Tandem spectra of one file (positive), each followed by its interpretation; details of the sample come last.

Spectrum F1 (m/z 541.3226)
130.0499:100[C5H8NO3+] 271.1650:50[C13H23N2O4+] 147.0764:46[C5H11N2O3+] 129.0658:39[C5H9N2O2+] 125.0960:31[C8H13O+] 84.0444:26[C4H6NO+] 101.0710:22[C4H9N2O+] 254.1384:14[C13H20NO4+] 97.1012:14[C7H13+] 142.1227:13[C8H16NO+] 83.0605:9[C4H7N2+] 55.0547:5[C4H7+] 253.1547:4 173.0557:4 272.1683:4 141.0179:3 83.0857:3 131.0533:2
ID: Ion formula probably C26H45N4O8+. Class: Carboxylic acids and derivatives. tR 3.2 min.

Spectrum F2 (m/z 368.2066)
85.0285:100[C4H5O2+] 368.2070:90[C19H30NO6+ precursor] 193.1198:42 119.0855:32[C9H11+] 60.0812:25[C3H10N+] 189.0910:25[C12H13O2+ (C7H17NO4 lost)] 161.0961:22[C11H13O+] 147.0804:21[C10H11O+] 105.0698:13[C8H9+] 199.0212:9 107.0491:9[C7H7O+] 91.0542:8[C7H7+] 144.1019:8[C7H14NO2+] 171.0804:7[C12H11O+ (C7H19NO5 lost)] 143.0856:7[C11H11+] 133.1012:6[C10H13+] 217.0320:5 157.0497:5[C7H9O4+]
ID: A weak lead: CAR 12:4;O2, C19H29NO6, [M+H]+. tR 3.2 min.

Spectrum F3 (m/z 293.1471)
293.1468:100[C13H22N2NaO4+ precursor] 169.0584:15[C5H10N2NaO3+ (C8H12O lost)] 120.0808:13[C8H10N+ (C5H12NNaO4 lost)] 152.0318:13[C5H7NNaO3+ (C8H15NO lost)] 276.1199:13[C13H19NNaO4+ (NH3 lost)] 151.0478:12[C5H8N2NaO2+ (C8H14O2 lost)] 188.1069:5[C12H14NO+ (CH8NNaO3 lost)] 123.0528:3[C4H8N2NaO+ (C9H14O3 lost)] 248.1280:2 166.0863:2[C9H12NO2+ (C4H10NNaO2 lost)] 146.0962:2[C10H12N+ (C3H10NNaO4 lost)] 230.1176:2 124.0367:2[C4H7NNaO2+ (C9H15NO2 lost)] 101.0598:1[C5H9O2+ (C8H13N2NaO2 lost)] 137.0599:1[C8H9O2+ (C5H13N2NaO2 lost)] 275.1368:1[C13H20N2NaO3+ (H2O lost)] 111.0440:1[C6H7O2+ (C7H15N2NaO2 lost)] 205.1349:1
ID: A weak lead: FA 8:1 amide of glutamine, C13H22N2O4, [M+Na]+. tR 3.1 min.

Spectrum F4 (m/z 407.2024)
153.1273:100[C10H17O+] 135.1168:88[C10H15+] 141.0181:24 107.0855:21[C8H11+] 93.0698:17[C7H9+] 109.1011:8[C8H13+] 171.1378:6[C10H19O2+] 81.0700:6[C6H9+] 149.0962:6[C10H13O+] 159.0289:6[C6H7O5+] 121.1012:6[C9H13+] 177.0910:5[C11H13O2+] 195.1014:5[C11H15O3+] 95.0855:5[C7H11+] 136.1201:4 311.1481:4 137.1322:4[C10H17+] 111.0804:4
ID: Ion formula probably C16H28N6NaO5+. The call may need more than this one scan. tR 3.1 min.

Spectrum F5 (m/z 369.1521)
217.0320:100[C6H10NaO7+ (C10H16O lost)] 369.1518:90[C16H26NaO8+ precursor] 199.0212:60[C6H8NaO6+ (C10H18O2 lost)] 193.1199:44[C10H18NaO2+ (C6H8O6 lost)] 283.1327:34 85.0285:27[C4H5O2+] 95.0855:19[C7H11+] 265.1216:16 135.1168:15[C10H15+] 107.0855:13[C8H11+] 181.0106:12[C6H6NaO5+ (C10H20O3 lost)] 93.0698:12[C7H9+] 351.1417:11[C16H24NaO7+ (H2O lost)] 147.0803:10[C10H11O+] 242.1057:7 116.0020:7 301.1426:7 60.0812:6
ID: Ion formula probably C16H26NaO8+. tR 3.1 min.

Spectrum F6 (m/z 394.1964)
201.1243:100[C9H17N2O3+ (C10H11NO3 lost)] 86.0965:76[C5H12N+] 120.0808:58[C8H10N+] 165.0911:43[C10H13O2+] 235.1077:35[C12H15N2O3+ (C7H13NO3 lost)] 166.0862:20[C9H12NO2+] 183.1379:19[C11H19O2+] 229.1185:18[C10H17N2O4+ (C9H11NO2 lost)] 183.1014:18[C10H15O3+] 202.0860:13[C12H12NO2+ (C7H16N2O4 lost)] 137.0961:13[C9H13O+] 165.1273:12[C11H17O+] 123.1167:11[C9H15+] 292.0600:11 109.1012:9[C8H13+] 119.0856:8[C9H11+] 93.0699:8[C7H9+] 153.0913:8[C9H13O2+]
ID: [M+H]+ of C19H27N3O6; a weak lead is Leu-Phe-Asp, CC(C)CC(N)C(=O)NC(Cc1ccccc1)C(=O)NC(CC(=O)O)C(=O)O or something close to it. tR 3.1 min.

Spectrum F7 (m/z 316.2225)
130.0499:100[C5H8NO3+ (C10H22N2O lost)] 147.0764:44[C5H11N2O3+ (C10H19NO lost)] 129.0658:38[C5H9N2O2+ (C10H21NO2 lost)] 271.1649:32[C13H23N2O4+ (C2H7N lost)] 125.0961:31[C8H13O+ (C7H17N3O3 lost)] 84.0445:24[C4H6NO+] 101.0709:22[C4H9N2O+] 97.1012:13[C7H13+] 142.1226:13[C8H16NO+ (C7H14N2O3 lost)] 254.1384:11 83.0605:8[C4H7N2+] 55.0547:6[C4H7+] 83.0856:3 253.1548:3 272.1682:2 131.0534:2 84.0808:2 173.0557:2
ID: Likely formula C15H26N2O4 ([M+NH4]+, ion C15H30N3O4+). Class: Carboxylic acids and derivatives. tR 3.2 min.

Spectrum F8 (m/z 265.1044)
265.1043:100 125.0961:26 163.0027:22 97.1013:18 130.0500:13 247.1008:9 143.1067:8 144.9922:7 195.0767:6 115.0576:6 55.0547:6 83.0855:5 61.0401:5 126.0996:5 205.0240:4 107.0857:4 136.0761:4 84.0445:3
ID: Ion formula probably C12H18NaO5+. A better scan would help confirm this. tR 3.1 min.

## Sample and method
Species: Homo sapiens
Acquired on: Q Exactive
Preparation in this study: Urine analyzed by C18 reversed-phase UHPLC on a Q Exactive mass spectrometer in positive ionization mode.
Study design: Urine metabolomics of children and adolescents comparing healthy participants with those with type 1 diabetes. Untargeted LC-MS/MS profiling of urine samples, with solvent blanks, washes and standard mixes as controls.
Clinical group: type 1 diabetes
Method: C18 RP-UHPLC positive mode, Q Exactive
Material: urine
Project: SEED Grants - - Urine
Accession: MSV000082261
